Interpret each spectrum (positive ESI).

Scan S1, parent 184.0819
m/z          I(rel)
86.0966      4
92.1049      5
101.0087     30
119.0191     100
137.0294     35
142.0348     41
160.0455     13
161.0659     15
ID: Reads as magnesium adduct ion (MgC7H14NO3+). Retention 2.4 min. Energy setting: 30.

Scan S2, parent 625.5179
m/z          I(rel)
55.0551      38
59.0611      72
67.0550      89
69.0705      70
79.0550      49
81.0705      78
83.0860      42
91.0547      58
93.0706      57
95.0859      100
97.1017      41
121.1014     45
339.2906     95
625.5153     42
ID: C41H69O4+; most likely C41H70O5 as [M+H-H2O]+. No structure assigned. Likely class: Glycerolipids. Retention 2.7 min. Energy setting: 30.
Peak formulas, by exact mass: 625.5153 = precursor; 339.2906 = C21H39O3+; 121.1014 = C9H13+; 97.1017 = C7H13+; 95.0859 = C7H11+; 93.0706 = C7H9+; 91.0547 = C7H7+; 83.0860 = C6H11+; 81.0705 = C6H9+; 79.0550 = C6H7+; 69.0705 = C5H9+; 67.0550 = C5H7+; 55.0551 = C4H7+

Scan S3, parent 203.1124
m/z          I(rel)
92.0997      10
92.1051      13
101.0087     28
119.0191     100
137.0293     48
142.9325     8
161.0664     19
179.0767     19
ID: Reads as magnesium adduct ion (MgC8H19O4+). Retention 2.7 min. Energy setting: 30.

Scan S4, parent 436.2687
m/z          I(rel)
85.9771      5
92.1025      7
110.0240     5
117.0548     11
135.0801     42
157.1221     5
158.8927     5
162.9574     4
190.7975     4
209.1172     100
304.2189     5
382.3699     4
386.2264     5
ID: Likely CC(C)OCC(O)COc1ccc(C(C)(C)c2ccc(OCC(O)CO)cc2)cc1 (C24H34O6, [M+NH4]+). Likely class: Benzene and substituted derivatives. Retention 2.7 min. Energy setting: 30.
Possible structures for C24H34O6 [M+NH4]+ (probability): 76% CC(C)OCC(O)COc1ccc(C(C)(C)c2ccc(OCC(O)CO)cc2)cc1; 24% not listed
Peak formulas, by exact mass: 209.1172 = C12H17O3+; 157.1221 = C9H17O2+; 135.0801 = C9H11O+; 117.0548 = C5H9O3+

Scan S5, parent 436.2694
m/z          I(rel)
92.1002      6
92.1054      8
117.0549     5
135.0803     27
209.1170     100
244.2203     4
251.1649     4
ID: Likely CC(C)OCC(O)COc1ccc(C(C)(C)c2ccc(OCC(O)CO)cc2)cc1 (C24H34O6, [M+NH4]+). Likely class: Benzene and substituted derivatives. Retention 2.4 min. Energy setting: 30.
Possible structures for C24H34O6 [M+NH4]+ (probability): 78% CC(C)OCC(O)COc1ccc(C(C)(C)c2ccc(OCC(O)CO)cc2)cc1; 22% not listed
Peak formulas, by exact mass: 251.1649 = C15H23O3+ from *C(C)(C)c1ccc(OCC(O)COC(C)C)cc1; 209.1170 = C12H17O3+; 135.0803 = C9H11O+; 117.0549 = C5H9O3+

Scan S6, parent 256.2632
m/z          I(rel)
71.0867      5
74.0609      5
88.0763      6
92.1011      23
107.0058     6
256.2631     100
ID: Ion formula probably C16H34NO+. Retention 2.7 min. Energy setting: 30.

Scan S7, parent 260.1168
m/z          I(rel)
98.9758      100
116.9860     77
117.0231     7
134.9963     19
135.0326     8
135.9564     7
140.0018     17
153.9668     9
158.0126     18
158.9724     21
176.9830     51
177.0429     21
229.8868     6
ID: Reads as calcium adduct ion (CaC10H22NO4+). Retention 2.6 min. Energy setting: 30.

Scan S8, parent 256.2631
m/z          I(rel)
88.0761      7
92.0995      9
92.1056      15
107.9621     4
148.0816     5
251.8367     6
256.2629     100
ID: Composition C16H34NO+; not identified further. This scan alone may not settle the call. Retention 2.5 min. Energy setting: 30.

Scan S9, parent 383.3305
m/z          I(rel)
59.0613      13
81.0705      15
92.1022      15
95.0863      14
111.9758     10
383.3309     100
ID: Ion formula probably C27H43O+. Retention 2.5 min. Energy setting: 30.

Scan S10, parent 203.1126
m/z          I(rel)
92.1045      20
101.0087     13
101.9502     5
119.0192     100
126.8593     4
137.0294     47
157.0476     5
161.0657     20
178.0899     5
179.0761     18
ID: Reads as magnesium adduct ion (MgC8H19O4+). Retention 2.5 min. Energy setting: 30.

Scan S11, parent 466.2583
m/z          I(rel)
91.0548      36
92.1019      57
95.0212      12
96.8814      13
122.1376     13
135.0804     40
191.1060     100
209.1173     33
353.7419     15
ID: Composition C28H36NO5+; not identified further. This ion alone may not settle the call. Retention 2.5 min. Energy setting: 30.

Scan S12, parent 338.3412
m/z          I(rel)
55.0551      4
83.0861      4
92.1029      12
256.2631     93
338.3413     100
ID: Composition C22H44NO+; not identified further. Retention 2.5 min. Energy setting: 30.

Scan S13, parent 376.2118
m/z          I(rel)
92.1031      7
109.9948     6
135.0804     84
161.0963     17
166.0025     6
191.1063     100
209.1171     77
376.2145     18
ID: Likely Bisphenol A (2,3-dihydroxypropyl) glycidyl ether, CC(C)(c1ccc(OCC(O)CO)cc1)c1ccc(OCC2CO2)cc1 (C21H26O5, [M+NH4]+). Likely class: Benzene and substituted derivatives. Retention 2.4 min. Energy setting: 30.
Possible structures for C21H26O5 [M+NH4]+ (probability): 88% Bisphenol A (2,3-dihydroxypropyl) glycidyl ether, CC(C)(c1ccc(OCC(O)CO)cc1)c1ccc(OCC2CO2)cc1; 12% not listed
Peak formulas, by exact mass: 376.2145 = precursor; 209.1171 = C12H17O3+ from *C(C)(C)c1ccc(OCC(O)CO)cc1; 191.1063 = C12H15O2+ from *C(C)(C)c1ccc(OCC2CO2)cc1; 161.0963 = C11H13O+; 135.0804 = C9H11O+

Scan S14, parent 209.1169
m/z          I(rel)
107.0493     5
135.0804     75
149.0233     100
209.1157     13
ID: Composition C12H17O3+; not identified further. Possibly formed in the source. The spectrum may be mixed. Retention 2.7 min. Energy setting: 30.

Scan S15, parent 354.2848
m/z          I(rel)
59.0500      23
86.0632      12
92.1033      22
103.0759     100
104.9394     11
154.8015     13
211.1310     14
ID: C17H40NO6+; most likely C17H36O6 as [M+NH4]+. No structure assigned. Likely class: Organooxygen compounds. This scan alone may not settle the call. Retention 2.5 min. Energy setting: 30.
Possible structures for C17H36O6 [M+NH4]+ (probability): 38% CCCCOCCOCCOCOCCOCCOCCCC; 62% not listed
Peak formulas, by exact mass: 103.0759 = C5H11O2+; 59.0500 = C3H7O+

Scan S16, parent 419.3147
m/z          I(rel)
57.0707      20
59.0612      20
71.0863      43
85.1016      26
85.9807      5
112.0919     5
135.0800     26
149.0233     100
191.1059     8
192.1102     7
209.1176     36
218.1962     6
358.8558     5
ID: Ranked ion formulas (unconfirmed): C26H43O4+ (score 0.86, explains 57%). The first would be C26H42O4 as [M+H]+. If C26H43O4+: fragment formulas: 209.1176 C12H17O3+, 149.0233 C8H5O3+, 135.0800 C9H11O+, 85.1016 C6H13+, 71.0863 C5H11+, 57.0707 C4H9+. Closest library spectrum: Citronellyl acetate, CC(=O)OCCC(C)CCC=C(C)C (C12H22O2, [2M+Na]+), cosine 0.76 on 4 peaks; too weak to name it. Retention 2.7 min. Energy setting: 30.

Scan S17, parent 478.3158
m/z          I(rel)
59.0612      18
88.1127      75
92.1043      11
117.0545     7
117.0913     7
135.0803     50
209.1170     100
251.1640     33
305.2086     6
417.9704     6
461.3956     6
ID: Ion formula probably C27H44NO6+. Likely class: Benzene and substituted derivatives. Retention 2.7 min. Energy setting: 30.
Peak formulas, by exact mass: 251.1640 = C15H23O3+; 209.1170 = C12H17O3+; 135.0803 = C9H11O+; 117.0913 = C6H13O2+; 117.0545 = C5H9O3+

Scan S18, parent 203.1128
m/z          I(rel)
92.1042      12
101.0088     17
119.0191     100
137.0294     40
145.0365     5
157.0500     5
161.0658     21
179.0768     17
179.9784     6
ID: Reads as magnesium adduct ion (MgC8H19O4+). Retention 2.4 min. Energy setting: 30.

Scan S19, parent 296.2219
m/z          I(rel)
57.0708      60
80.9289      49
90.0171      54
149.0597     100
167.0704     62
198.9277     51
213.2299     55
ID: Ion formula probably C17H30NO3+. Retention 2.6 min. Energy setting: 30.
Peak formulas, by exact mass: 167.0704 = C9H11O3+; 149.0597 = C9H9O2+; 57.0708 = C4H9+

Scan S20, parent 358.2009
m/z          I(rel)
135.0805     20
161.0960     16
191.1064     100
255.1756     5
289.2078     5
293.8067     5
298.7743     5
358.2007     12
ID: Likely Bisphenol A diglycidyl ether, CC(C)(c1ccc(OCC2CO2)cc1)c1ccc(OCC2CO2)cc1 (C21H24O4, [M+NH4]+). Likely class: Benzene and substituted derivatives. Retention 2.7 min. Energy setting: 30.
Possible structures for C21H24O4 [M+NH4]+ (probability): 88% Bisphenol A diglycidyl ether, CC(C)(c1ccc(OCC2CO2)cc1)c1ccc(OCC2CO2)cc1; 12% not listed
Peak formulas, by exact mass: 358.2007 = precursor; 255.1756 = C18H23O+; 191.1064 = C12H15O2+ from *C(C)(C)c1ccc(OCC2CO2)cc1; 161.0960 = C11H13O+; 135.0805 = C9H11O+

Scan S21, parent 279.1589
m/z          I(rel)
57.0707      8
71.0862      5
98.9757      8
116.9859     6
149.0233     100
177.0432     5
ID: Tentatively MEHP, CCCCC(CC)COC(=O)c1ccccc1C(=O)O (C16H22O4, [M+H]+). Likely class: Benzene and substituted derivatives. Retention 2.6 min. Energy setting: 30.
Possible structures for C16H22O4 [M+H]+ (probability): 55% MEHP, CCCCC(CC)COC(=O)c1ccccc1C(=O)O; 8% Dibutyl phthalate, CCCCOC(=O)c1ccccc1C(=O)OCCCC; 6% Octyl hydrogen phthalate, CCCCCCCCOC(=O)c1ccccc1C(=O)O; 4% Diisobutyl phthalate, CC(C)COC(=O)c1ccccc1C(=O)OCC(C)C; 27% not listed
Peak formulas, by exact mass: 149.0233 = C8H5O3+; 71.0862 = C5H11+; 57.0707 = C4H9+

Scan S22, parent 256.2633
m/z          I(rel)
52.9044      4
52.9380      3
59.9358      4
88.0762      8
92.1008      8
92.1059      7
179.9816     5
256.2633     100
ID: Ion formula probably C16H34NO+. Retention 2.3 min. Energy setting: 30.

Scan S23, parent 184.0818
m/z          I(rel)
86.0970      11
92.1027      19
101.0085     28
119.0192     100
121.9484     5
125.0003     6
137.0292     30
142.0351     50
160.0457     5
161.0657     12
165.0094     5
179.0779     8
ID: Reads as magnesium adduct ion (MgC7H14NO3+). Retention 2.5 min. Energy setting: 30.

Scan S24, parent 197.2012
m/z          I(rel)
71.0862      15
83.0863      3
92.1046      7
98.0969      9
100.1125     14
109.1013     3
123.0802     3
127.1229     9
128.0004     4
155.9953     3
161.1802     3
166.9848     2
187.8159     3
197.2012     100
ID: Ion formula probably C12H25N2+. This spectrum alone may not be enough to confirm it. Retention 2.4 min. Energy setting: 30.
Peak formulas, by exact mass: 197.2012 = precursor; 127.1229 = C7H15N2+ (C5H10 lost); 109.1013 = C8H13+ (C4H12N2 lost); 100.1125 = C6H14N+ (C6H11N lost); 98.0969 = C6H12N+ (C6H13N lost); 83.0863 = C6H11+; 71.0862 = C5H11+

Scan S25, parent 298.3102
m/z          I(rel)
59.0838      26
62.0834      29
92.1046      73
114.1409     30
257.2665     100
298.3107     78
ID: Ion formula probably C19H40NO+. Retention 2.5 min. Energy setting: 30.

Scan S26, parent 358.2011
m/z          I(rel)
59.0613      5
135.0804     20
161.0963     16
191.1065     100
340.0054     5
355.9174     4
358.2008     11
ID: Likely Bisphenol A diglycidyl ether, CC(C)(c1ccc(OCC2CO2)cc1)c1ccc(OCC2CO2)cc1 (C21H24O4, [M+NH4]+). Likely class: Benzene and substituted derivatives. Retention 2.3 min. Energy setting: 30.
Possible structures for C21H24O4 [M+NH4]+ (probability): 88% Bisphenol A diglycidyl ether, CC(C)(c1ccc(OCC2CO2)cc1)c1ccc(OCC2CO2)cc1; 12% not listed
Peak formulas, by exact mass: 358.2008 = precursor; 191.1065 = C12H15O2+ from *C(C)(C)c1ccc(OCC2CO2)cc1; 161.0963 = C11H13O+; 135.0804 = C9H11O+

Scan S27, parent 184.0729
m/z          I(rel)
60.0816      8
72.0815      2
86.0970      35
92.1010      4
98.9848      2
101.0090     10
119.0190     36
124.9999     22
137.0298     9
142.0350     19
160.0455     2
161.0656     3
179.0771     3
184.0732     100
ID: Composition C5H15NO4P+; not identified further. Possibly formed in the source. Retention 2.7 min. Energy setting: 30.

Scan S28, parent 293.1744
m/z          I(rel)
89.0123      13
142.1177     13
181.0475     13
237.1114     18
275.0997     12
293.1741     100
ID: Ion formula probably C17H25O4+. This scan alone may not settle the call. Retention 2.5 min. Energy setting: 30.

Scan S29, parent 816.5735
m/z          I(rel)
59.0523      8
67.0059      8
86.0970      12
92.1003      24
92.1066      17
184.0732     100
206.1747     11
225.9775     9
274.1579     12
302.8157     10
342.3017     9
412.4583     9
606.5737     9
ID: Tentatively the lipid PC 36:3;O2 (C44H82NO10P, [M+H]+). Retention 2.6 min. Energy setting: 30.
Peak formulas, by exact mass: 342.3017 = C20H40NO3+; 274.1579 = C13H25NO3P+; 184.0732 = C5H15NO4P+; 86.0970 = C5H12N+

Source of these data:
Sample origin: Homo sapiens
Acquired on: Thermo Q Exactive Orbitrap
Material: cultured CD34+-derived reticulocytes
Extract: MeOH:MeCN:H2O (5:3:2)
Method: lipidomics, positive mode
Project: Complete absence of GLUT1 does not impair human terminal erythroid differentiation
